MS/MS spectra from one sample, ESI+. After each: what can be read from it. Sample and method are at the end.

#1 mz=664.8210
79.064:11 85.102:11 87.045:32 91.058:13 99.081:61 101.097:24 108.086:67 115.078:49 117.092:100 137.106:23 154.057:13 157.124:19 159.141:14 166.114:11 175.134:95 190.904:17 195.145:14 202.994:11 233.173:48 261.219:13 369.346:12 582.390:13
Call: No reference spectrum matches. Formula: undetermined. Fragments with one fitting formula: 157.124 C9H17O2+, 117.092 C6H13O2+, 101.097 C6H13O+, 87.045 C4H7O2+, 85.102 C6H13+. It comes off at 8.7 min.

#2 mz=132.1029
75.106:7 79.997:10 86.097:100[C5H12N+ (CH2O2 lost)] 87.099:7 88.004:15 89.004:8 90.002:8 92.906:8 97.017:8 97.956:5 98.006:7 99.008:9 101.013:6 106.013:5 109.019:8 110.018:8 115.964:27 116.974:10 118.969:6 120.964:6 121.962:7 132.102:23[C6H14NO2+ (precursor)]
Call: Likely formula C6H13NO2 ([M+H]+, ion C6H14NO2+). Class: Carboxylic acids and derivatives. A better scan would help confirm this. It comes off at 8.7 min.
Possible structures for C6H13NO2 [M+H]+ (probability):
Leucine, CC(C)CC(N)C(=O)O: 0.08
Isoleucine, CCC(C)C(N)C(=O)O: 0.06
butylaminomethyl formate, CCCCNCOC=O: 0.03
none of these: 0.83

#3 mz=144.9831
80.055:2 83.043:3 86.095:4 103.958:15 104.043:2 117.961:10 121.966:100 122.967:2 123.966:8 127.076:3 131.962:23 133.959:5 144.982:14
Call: Likely inorganic or metal-containing ion. It comes off at 8.8 min.

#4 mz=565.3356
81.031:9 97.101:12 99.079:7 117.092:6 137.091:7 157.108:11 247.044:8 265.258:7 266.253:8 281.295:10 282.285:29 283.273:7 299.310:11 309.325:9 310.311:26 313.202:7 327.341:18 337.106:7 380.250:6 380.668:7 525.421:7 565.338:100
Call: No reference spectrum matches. Formula: undetermined. Fragments with one fitting formula: 97.101 C7H13+. It comes off at 8.8 min.

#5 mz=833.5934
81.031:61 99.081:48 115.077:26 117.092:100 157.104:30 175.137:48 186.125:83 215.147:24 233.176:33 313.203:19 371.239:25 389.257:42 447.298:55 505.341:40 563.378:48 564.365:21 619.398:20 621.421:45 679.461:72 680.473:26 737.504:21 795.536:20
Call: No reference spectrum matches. Formula: undetermined. Fragments with one fitting formula: 117.092 C6H13O2+, 115.077 C6H11O2+, 99.081 C6H11O+. It comes off at 8.8 min.

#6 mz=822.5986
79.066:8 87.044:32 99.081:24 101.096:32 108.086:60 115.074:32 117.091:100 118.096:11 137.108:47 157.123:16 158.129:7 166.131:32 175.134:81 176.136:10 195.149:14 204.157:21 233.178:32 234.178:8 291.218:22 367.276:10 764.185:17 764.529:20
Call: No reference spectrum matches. Formula: undetermined. Fragments with one fitting formula: 137.108 C8H13N2+, 87.044 C4H7O2+. It comes off at 8.9 min.

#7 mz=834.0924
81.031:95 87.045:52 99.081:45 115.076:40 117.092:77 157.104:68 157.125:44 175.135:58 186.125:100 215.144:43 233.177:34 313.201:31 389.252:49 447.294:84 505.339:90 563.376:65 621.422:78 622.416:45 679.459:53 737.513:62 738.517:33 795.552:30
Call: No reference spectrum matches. Formula: undetermined. Fragments with one fitting formula: 117.092 C6H13O2+, 115.076 C6H11O2+, 99.081 C6H11O+, 87.045 C4H7O2+. It comes off at 8.9 min.

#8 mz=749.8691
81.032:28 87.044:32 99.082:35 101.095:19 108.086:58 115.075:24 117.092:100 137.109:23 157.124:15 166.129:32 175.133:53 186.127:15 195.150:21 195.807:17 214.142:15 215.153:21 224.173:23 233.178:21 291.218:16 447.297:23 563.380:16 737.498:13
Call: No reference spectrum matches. Formula: undetermined. Fragments with one fitting formula: 157.124 C9H17O2+, 137.109 C8H13N2+, 117.092 C6H13O2+, 99.082 C6H11O+, 87.044 C4H7O2+. It comes off at 8.9 min.

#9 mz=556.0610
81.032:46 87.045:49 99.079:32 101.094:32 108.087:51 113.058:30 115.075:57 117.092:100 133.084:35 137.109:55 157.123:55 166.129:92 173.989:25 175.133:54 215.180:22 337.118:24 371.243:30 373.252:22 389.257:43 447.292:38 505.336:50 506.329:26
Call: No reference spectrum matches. Formula: undetermined. Fragments with one fitting formula: 157.123 C9H17O2+, 117.092 C6H13O2+, 87.045 C4H7O2+. It comes off at 8.9 min.

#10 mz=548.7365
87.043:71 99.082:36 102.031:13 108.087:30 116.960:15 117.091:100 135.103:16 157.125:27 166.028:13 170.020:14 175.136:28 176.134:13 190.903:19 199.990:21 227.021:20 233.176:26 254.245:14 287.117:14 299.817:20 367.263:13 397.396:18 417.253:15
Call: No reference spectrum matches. Formula: undetermined. Fragments with one fitting formula: 135.103 C6H15O3+, 99.082 C6H11O+. It comes off at 8.9 min.

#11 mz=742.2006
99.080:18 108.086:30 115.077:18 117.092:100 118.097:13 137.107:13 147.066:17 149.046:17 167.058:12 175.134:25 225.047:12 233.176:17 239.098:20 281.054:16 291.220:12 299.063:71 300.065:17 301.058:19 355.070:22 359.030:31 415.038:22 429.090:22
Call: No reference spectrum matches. Formula: undetermined. Fragments with one fitting formula: 137.107 C8H13N2+, 115.077 C6H11O2+. It comes off at 8.9 min.

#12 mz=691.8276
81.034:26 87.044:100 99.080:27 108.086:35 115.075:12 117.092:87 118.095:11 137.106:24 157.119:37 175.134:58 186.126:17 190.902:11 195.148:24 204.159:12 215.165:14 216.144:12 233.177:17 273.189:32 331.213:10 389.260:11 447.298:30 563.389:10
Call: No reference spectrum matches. Formula: undetermined. Fragments with one fitting formula: 117.092 C6H13O2+, 87.044 C4H7O2+. It comes off at 9.0 min.

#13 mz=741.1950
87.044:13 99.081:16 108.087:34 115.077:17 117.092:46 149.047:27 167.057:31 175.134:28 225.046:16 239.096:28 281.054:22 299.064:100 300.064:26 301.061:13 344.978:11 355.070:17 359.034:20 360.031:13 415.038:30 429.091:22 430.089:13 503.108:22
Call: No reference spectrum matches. Formula: undetermined. Fragments with one fitting formula: 117.092 C6H13O2+, 115.077 C6H11O2+, 99.081 C6H11O+, 87.044 C4H7O2+. It comes off at 9.0 min.

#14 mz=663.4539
218.985:8 228.093:10[C11H17O3P+•] 239.092:8 251.048:14[C12H12O4P+] 264.274:25 266.289:10 327.082:38 328.083:12 383.141:77[C22H24O4P+] 384.139:9 439.200:59 440.213:19[C26H33O4P+•] 495.264:47 496.271:14 551.329:51[C34H48O4P+] 552.332:24 607.391:100[C38H56O4P+ (C4H8 lost)] 608.404:31[C38H57O4P+•] 609.396:10 630.622:8 660.528:8 661.436:8
Call: Likely formula C42H63O4P ([M+H]+, ion C42H64O4P+). A better scan would help confirm this. It comes off at 9.0 min.
Possible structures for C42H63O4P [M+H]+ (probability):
Tris(2,4-di-tert-butylphenyl)phosphate, CC(C)(C)c1ccc(OP(=O)(Oc2ccc(C(C)(C)C)cc2C(C)(C)C)Oc2ccc(C(C)(C)C)cc2C(C)(C)C)c(C(C)(C)C)c1: 0.17
CC(C)(C)c1cc(OP(=O)(Oc2ccc(C(C)(C)C)cc2C(C)(C)C)Oc2ccc(C(C)(C)C)cc2C(C)(C)C)cc(C(C)(C)C)c1: 0.03
tris(2,6-ditert-butylphenyl) phosphate, CC(C)(C)c1cccc(C(C)(C)C)c1OP(=O)(Oc1c(C(C)(C)C)cccc1C(C)(C)C)Oc1c(C(C)(C)C)cccc1C(C)(C)C: 0.03
none of these: 0.77

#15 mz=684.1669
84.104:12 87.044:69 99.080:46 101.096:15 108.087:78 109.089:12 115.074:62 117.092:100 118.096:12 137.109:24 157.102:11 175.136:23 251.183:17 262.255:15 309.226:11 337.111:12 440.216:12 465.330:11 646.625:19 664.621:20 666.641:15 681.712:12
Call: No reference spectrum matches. Formula: undetermined. Fragments with one fitting formula: 157.102 C12H13+, 117.092 C6H13O2+, 87.044 C4H7O2+. It comes off at 9.0 min.

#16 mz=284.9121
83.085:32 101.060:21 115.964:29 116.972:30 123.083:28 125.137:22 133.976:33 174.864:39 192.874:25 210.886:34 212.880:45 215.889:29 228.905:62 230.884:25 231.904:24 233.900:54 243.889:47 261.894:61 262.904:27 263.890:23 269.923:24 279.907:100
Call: Likely inorganic or metal-containing ion. It comes off at 9.1 min.

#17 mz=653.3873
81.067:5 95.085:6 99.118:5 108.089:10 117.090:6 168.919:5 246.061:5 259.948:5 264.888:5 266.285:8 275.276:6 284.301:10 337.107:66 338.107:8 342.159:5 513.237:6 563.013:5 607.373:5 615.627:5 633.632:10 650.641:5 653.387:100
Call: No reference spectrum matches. Formula: undetermined. Fragments with one fitting formula: 99.118 C7H15+. It comes off at 9.2 min.

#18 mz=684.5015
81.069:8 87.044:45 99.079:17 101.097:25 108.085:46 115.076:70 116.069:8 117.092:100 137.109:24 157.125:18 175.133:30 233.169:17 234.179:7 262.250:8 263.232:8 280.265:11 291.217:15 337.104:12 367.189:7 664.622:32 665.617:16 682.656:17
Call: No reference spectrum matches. Formula: undetermined. Fragments with one fitting formula: 137.109 C8H13N2+, 101.097 C6H13O+, 87.044 C4H7O2+. It comes off at 9.2 min.

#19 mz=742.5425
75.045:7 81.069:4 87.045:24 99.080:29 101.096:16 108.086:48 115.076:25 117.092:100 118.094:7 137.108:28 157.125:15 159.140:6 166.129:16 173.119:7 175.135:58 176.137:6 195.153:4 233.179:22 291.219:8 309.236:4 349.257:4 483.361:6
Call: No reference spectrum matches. Formula: undetermined. Fragments with one fitting formula: 137.108 C8H13N2+, 117.092 C6H13O2+, 87.045 C4H7O2+, 75.045 C3H7O2+. It comes off at 9.2 min.

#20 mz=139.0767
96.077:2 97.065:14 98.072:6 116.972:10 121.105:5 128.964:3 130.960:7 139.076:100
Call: Composition C8H11O2+; not identified further. A better scan would help confirm this. It comes off at 9.2 min.

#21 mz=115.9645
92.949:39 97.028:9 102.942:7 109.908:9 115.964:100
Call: Likely inorganic or metal-containing ion. It comes off at 9.2 min.

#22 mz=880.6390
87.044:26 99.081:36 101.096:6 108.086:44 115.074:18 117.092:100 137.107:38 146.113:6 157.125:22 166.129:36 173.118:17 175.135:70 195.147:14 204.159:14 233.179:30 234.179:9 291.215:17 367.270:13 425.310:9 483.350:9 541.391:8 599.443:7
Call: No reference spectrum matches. Formula: undetermined. Fragments with one fitting formula: 137.107 C8H13N2+, 117.092 C6H13O2+. It comes off at 9.3 min.

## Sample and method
Species: Homo sapiens
Mass spectrometer: maXis
Preparation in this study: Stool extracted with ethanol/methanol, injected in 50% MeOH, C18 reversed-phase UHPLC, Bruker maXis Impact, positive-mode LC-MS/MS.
Material: stool
Recent antibiotic use: <1 month
Extract: ethanol extraction
Dataset: CMI - UVA Fecal Metabolomics 10.11.2018
Repository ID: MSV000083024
